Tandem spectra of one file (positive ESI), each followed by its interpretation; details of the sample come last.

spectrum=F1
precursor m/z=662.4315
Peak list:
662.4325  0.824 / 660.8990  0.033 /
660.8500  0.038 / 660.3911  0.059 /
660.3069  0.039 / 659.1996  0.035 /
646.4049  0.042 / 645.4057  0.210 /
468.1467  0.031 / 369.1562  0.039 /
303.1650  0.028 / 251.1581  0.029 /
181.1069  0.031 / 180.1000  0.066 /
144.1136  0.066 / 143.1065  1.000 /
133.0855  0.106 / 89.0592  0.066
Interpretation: Tentatively CCCCCC(=O)OCCOCCOCCOCCOCCOCCOCCOCCOCCOCCOCCOCCO (C30H60O14, [M+NH4]+). Class: Fatty Acyls. Elutes at 4.4 min.
Assigned peaks: 89.0592: C4H9O2+ | 133.0855: C6H13O3+ | 143.1065: C8H15O2+ | 645.4057: C30H61O14+ (loss of NH3) | 662.4325: precursor
Possible structures for C30H60O14 [M+NH4]+ (probability): CCCCCC(=O)OCCOCCOCCOCCOCCOCCOCCOCCOCCOCCOCCOCCO 0.66 | none of these 0.34

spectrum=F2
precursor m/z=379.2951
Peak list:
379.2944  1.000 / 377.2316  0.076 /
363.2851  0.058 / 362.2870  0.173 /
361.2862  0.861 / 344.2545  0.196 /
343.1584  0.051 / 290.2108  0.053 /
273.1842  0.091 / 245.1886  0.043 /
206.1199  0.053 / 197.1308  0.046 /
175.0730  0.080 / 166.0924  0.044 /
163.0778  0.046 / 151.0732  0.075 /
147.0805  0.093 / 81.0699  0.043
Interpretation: Ion formula probably C22H39N2O3+. A better scan would help confirm this. Elutes at 4.4 min.

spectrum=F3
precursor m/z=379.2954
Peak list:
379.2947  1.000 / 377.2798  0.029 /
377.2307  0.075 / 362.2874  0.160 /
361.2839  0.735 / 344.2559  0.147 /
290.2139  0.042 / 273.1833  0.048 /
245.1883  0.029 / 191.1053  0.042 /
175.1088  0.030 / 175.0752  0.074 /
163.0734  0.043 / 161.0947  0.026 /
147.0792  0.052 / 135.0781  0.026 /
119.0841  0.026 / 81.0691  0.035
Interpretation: Ion C22H39N2O3+, likely [M+H]+ of C22H38N2O3; structure open. Elutes at 4.4 min.
Assigned peaks: 81.0691: C6H9+ | 147.0792: C10H11O+ | 175.0752: C11H11O2+ | 191.1053: C12H15O2+ | 245.1883: C17H25O+ | 344.2559: C22H34NO2+ (loss of H2O + NH3) | 361.2839: C22H37N2O2+ (loss of H2O) | 379.2947: precursor

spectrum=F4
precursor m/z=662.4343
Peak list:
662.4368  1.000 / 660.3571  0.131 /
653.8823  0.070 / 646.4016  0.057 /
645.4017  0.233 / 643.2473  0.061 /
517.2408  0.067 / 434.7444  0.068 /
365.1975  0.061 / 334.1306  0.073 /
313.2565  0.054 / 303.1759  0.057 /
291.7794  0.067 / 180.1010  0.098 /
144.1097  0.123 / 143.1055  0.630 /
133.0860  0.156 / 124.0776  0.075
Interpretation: Fragments with one fitting formula: 133.0860 C6H13O3+. No formula scored well. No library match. Elutes at 4.4 min.

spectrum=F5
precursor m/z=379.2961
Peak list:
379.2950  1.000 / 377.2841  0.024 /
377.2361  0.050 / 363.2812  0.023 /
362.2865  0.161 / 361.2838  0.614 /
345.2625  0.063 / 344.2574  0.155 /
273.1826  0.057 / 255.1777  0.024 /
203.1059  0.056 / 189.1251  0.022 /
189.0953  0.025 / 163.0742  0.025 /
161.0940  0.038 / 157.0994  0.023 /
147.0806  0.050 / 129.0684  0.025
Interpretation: Ion formula probably C22H39N2O3+. A better scan would help confirm this. Elutes at 4.4 min.
Assigned peaks: 147.0806: C10H11O+ | 203.1059: C13H15O2+ | 344.2574: C22H34NO2+ (loss of H2O + NH3) | 361.2838: C22H37N2O2+ (loss of H2O) | 379.2950: precursor

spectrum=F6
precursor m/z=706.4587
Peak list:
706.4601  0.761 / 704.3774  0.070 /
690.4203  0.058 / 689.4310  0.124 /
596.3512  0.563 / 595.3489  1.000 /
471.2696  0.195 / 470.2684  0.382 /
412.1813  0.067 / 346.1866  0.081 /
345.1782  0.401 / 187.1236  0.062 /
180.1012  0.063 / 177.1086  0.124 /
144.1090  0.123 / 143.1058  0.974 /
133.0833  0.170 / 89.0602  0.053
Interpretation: Ion formula probably C32H68NO15+. A better scan would help confirm this. Elutes at 4.4 min.

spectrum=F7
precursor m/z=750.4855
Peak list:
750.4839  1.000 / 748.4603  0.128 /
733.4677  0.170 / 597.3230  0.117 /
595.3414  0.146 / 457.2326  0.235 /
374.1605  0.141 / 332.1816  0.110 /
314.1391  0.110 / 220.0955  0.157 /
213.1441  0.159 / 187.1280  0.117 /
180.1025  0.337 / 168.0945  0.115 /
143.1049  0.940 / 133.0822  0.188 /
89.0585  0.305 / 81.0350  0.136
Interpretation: Ion formula probably C34H72NO16+. A better scan would help confirm this. Elutes at 4.4 min.

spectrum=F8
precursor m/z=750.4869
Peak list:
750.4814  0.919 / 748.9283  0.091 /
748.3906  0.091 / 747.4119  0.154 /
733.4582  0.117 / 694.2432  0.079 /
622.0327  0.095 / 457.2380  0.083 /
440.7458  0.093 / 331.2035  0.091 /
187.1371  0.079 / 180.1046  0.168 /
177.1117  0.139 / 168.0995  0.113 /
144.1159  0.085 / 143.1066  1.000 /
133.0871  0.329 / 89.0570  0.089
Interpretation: Ion C34H72NO16+, likely [M+NH4]+ of C34H68O16; structure open. A better scan would help confirm this. Elutes at 4.4 min.
Assigned peaks: 143.1066: C8H15O2+ | 177.1117: C8H17O4+ | 331.2035: C24H27O+ | 733.4582: C34H69O16+ (loss of NH3) | 750.4814: precursor
Possible structures for C34H68O16 [M+NH4]+ (probability): CCCCCC(=O)OCCOCCOCCOCCOCCOCCOCCOCCOCCOCCOCCOCCOCCOCCO (in silico) 0.14 | none of these 0.86

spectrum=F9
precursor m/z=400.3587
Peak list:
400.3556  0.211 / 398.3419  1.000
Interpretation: Ion formula probably C27H46NO+. A better scan would help confirm this. Elutes at 4.4 min.

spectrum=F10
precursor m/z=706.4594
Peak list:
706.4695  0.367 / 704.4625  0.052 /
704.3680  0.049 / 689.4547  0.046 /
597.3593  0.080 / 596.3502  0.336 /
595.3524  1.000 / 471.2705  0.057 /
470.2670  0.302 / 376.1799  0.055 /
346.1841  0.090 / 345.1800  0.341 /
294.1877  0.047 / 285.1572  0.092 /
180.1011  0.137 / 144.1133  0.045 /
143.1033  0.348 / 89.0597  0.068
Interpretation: Ion formula probably C32H68NO15+. A better scan would help confirm this. Elutes at 4.4 min.

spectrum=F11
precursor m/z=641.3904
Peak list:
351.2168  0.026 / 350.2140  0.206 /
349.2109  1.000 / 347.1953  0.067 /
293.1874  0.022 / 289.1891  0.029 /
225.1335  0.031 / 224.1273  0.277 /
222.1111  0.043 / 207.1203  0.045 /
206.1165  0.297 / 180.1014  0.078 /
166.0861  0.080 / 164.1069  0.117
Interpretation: Ion C35H53N4O7+, likely [M+H]+ of C35H52N4O7; structure open. Class: Tetrapyrroles and derivatives. Elutes at 4.4 min.
Assigned peaks: 164.1069: C10H14NO+ | 166.0861: C9H12NO2+ | 180.1014: C10H14NO2+ | 206.1165: C12H16NO2+ | 222.1111: C12H16NO3+ | 224.1273: C12H18NO3+ | 347.1953: C19H27N2O4+ | 349.2109: C19H29N2O4+

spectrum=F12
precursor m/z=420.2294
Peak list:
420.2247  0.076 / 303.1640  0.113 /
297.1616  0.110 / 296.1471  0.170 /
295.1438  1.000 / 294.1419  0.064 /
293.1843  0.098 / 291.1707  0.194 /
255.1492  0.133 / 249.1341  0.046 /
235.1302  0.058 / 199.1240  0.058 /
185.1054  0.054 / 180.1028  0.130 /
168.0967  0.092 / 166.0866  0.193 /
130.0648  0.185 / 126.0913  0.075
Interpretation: Ion formula probably C25H30N3O3+. Elutes at 4.4 min.
Assigned peaks: 126.0913: C7H12NO+ | 130.0648: C9H8N+ | 166.0866: C9H12NO2+ | 255.1492: C16H19N2O+ | 291.1707: C16H23N2O3+ | 293.1843: C16H25N2O3+ | 295.1438: C18H19N2O2+ | 297.1616: C23H21+

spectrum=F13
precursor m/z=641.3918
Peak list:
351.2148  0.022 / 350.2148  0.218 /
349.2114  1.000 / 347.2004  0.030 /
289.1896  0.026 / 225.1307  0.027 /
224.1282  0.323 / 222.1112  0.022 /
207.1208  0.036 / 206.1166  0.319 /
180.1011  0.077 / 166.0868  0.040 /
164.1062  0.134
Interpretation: Ion C35H53N4O7+, likely [M+H]+ of C35H52N4O7; structure open. Elutes at 4.4 min.
Assigned peaks: 164.1062: C10H14NO+ | 180.1011: C10H14NO2+ | 206.1166: C12H16NO2+ | 224.1282: C12H18NO3+ | 349.2114: C19H29N2O4+

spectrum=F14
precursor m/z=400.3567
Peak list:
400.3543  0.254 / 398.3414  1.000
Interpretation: Ion formula C27H46NO+; adduct and structure open. A better scan would help confirm this. Elutes at 4.4 min.

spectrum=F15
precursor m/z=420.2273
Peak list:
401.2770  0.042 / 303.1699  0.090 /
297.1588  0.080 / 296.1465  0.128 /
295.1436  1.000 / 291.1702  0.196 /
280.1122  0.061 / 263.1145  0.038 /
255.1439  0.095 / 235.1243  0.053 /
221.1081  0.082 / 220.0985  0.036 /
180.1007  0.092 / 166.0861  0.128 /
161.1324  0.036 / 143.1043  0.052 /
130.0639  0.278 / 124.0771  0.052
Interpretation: Ion formula probably C25H30N3O3+. Elutes at 4.4 min.
Assigned peaks: 130.0639: C9H8N+ | 166.0861: C9H12NO2+ | 180.1007: C10H14NO2+ | 291.1702: C16H23N2O3+ | 295.1436: C18H19N2O2+ | 297.1588: C18H21N2O2+ | 303.1699: C17H23N2O3+

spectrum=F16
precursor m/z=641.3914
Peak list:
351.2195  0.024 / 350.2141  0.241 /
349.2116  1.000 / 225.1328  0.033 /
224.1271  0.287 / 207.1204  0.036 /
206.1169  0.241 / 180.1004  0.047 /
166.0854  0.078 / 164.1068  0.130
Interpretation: Ion C35H53N4O7+, likely [M+H]+ of C35H52N4O7; structure open. Class: Tetrapyrroles and derivatives. Elutes at 4.5 min.
Assigned peaks: 164.1068: C10H14NO+ | 166.0854: C9H12NO2+ | 206.1169: C12H16NO2+ | 224.1271: C12H18NO3+ | 349.2116: C19H29N2O4+

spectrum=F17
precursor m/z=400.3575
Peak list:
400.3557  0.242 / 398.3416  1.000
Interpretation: Ion formula C27H46NO+; adduct and structure open. A better scan would help confirm this. Elutes at 4.5 min.

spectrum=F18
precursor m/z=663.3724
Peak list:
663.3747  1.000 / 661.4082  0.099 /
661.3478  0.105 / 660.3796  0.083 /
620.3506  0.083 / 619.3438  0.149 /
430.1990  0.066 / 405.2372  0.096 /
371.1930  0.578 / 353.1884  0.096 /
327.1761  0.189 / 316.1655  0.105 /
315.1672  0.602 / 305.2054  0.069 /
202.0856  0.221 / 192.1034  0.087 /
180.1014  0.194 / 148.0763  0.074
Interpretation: Ion C35H52N4NaO7+, likely [M+Na]+ of C35H52N4O7; structure open. Another ion of the same compound would help confirm this. Elutes at 4.5 min.
Assigned peaks: 180.1014: C10H14NO2+ | 202.0856: C12H12NO2+ | 305.2054: C14H29N2O5+ | 315.1672: C16H24N2NaO3+ | 327.1761: C15H28NaO6+ | 430.1990: C25H29NNaO4+ | 663.3747: precursor

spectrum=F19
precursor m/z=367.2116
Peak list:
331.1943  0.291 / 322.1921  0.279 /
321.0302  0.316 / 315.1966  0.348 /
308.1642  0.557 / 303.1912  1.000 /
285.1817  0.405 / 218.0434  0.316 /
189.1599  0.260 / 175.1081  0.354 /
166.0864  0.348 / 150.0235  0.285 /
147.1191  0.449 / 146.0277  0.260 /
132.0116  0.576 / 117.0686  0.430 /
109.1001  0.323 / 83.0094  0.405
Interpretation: Ion formula probably C20H31O6+. A better scan would help confirm this. Much of the strong signal is not assigned to this ion. Elutes at 4.5 min.

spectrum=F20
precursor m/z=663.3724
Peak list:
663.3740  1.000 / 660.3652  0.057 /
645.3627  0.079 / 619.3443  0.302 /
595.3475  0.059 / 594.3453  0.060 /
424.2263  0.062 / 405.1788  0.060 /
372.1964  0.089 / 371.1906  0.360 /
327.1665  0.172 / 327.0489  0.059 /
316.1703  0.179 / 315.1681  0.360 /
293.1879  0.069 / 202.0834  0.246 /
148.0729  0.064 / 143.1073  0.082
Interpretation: Ion C35H52N4NaO7+, likely [M+Na]+ of C35H52N4O7; structure open. Another ion of the same compound would help confirm this. Elutes at 4.5 min.
Assigned peaks: 148.0729: C7H11NNaO+ | 202.0834: C10H13NNaO2+ | 424.2263: C18H33N4NaO6+• | 645.3627: C35H50N4NaO6+ (loss of H2O) | 663.3740: precursor

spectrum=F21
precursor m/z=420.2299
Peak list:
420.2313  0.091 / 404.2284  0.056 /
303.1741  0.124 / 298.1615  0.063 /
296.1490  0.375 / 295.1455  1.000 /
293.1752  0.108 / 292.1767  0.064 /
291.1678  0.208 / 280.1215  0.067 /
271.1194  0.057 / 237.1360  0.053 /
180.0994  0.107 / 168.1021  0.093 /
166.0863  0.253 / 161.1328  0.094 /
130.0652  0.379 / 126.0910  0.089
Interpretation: Ion formula probably C25H30N3O3+. Elutes at 4.5 min.
Assigned peaks: 126.0910: C7H12NO+ | 130.0652: C9H8N+ | 161.1328: C12H17+ | 166.0863: C9H12NO2+ | 168.1021: C9H14NO2+ | 291.1678: C16H23N2O3+ | 293.1752: C20H23NO+• | 295.1455: C23H19+ | 303.1741: C22H23O+ | 420.2313: precursor

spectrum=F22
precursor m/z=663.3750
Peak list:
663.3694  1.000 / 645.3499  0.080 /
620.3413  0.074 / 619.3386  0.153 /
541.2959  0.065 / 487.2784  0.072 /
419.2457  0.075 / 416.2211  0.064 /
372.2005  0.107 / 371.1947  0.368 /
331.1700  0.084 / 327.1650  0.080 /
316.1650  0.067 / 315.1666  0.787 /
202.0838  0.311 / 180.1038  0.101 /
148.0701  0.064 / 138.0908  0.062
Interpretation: Ion formula probably C35H52N4NaO7+. Another ion of the same compound would help confirm this. Elutes at 4.5 min.
Assigned peaks: 138.0908: C8H12NO+ | 202.0838: C10H13NNaO2+ | 416.2211: C27H30NO3+ | 419.2457: C16H36N4NaO7+ | 541.2959: C27H42N4NaO6+ | 663.3694: precursor

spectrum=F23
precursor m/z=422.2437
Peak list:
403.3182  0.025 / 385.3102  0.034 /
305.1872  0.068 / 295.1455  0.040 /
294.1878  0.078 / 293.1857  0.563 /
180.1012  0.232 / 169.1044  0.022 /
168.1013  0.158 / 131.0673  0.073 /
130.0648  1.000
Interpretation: Ion C25H32N3O3+, likely [M+H]+ of C25H31N3O3; structure open. Elutes at 4.5 min.
Assigned peaks: 130.0648: C9H8N+ | 168.1013: C9H14NO2+ | 180.1012: C10H14NO2+ | 293.1857: C16H25N2O3+

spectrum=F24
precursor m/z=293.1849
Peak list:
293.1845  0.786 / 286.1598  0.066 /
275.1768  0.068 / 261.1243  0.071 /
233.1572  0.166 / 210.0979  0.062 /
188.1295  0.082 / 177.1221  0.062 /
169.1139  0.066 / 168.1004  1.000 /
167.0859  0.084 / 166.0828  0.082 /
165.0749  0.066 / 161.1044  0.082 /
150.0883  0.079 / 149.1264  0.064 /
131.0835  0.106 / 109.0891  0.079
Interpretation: Ion formula probably C16H25N2O3+. Elutes at 4.5 min.
Assigned peaks: 167.0859: C13H11+ | 168.1004: C9H14NO2+ | 177.1221: C7H17N2O3+ | 293.1845: precursor

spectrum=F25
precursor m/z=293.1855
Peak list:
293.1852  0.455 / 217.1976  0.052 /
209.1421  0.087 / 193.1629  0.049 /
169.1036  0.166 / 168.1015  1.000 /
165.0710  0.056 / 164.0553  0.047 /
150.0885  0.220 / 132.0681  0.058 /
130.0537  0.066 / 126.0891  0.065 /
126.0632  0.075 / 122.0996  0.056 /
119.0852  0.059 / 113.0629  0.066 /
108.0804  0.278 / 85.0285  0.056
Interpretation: Ion C16H25N2O3+, likely [M+H]+ of C16H24N2O3; structure open. Elutes at 4.5 min.
Assigned peaks: 85.0285: C4H5O2+ | 108.0804: C7H10N+ | 119.0852: C9H11+ | 168.1015: C9H14NO2+ | 293.1852: precursor

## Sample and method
Species: Homo sapiens
Acquired on: maXis impact HD
This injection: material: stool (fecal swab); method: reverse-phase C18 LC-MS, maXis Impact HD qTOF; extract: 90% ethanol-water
Data set: American Gut Phase 1 - Metabolomics
Repository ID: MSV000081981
